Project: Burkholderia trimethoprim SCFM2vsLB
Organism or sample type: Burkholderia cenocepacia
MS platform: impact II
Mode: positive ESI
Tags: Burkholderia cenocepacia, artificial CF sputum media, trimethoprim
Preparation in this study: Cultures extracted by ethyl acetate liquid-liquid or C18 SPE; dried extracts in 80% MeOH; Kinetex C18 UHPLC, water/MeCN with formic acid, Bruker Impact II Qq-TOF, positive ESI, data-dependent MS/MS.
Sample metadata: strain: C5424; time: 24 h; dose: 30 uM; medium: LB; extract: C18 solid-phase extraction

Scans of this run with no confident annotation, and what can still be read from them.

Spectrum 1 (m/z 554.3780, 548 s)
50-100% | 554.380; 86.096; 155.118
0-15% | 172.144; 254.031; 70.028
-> Small ions: 86.096 C5H12N+, 70.028 C3H4NO+. Possible markers: 86.096 (leucine or isoleucine immonium).

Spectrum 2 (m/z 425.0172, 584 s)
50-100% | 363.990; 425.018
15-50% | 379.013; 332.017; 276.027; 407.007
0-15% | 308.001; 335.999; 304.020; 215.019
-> Formula candidates: C14H9N4O12+ (100% of fragment height). Neutral losses: H2O to 407.007, CH2O2 to 379.013.

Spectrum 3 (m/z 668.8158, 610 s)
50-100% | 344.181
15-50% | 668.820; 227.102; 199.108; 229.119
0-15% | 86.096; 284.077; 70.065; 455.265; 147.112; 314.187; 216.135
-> Small ions: 86.096 C5H12N+, 70.065 C4H8N+.

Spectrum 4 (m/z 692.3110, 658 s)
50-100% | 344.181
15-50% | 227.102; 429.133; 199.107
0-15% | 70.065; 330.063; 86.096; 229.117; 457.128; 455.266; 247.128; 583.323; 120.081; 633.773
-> Small ions: 86.096 C5H12N+, 70.065 C4H8N+.
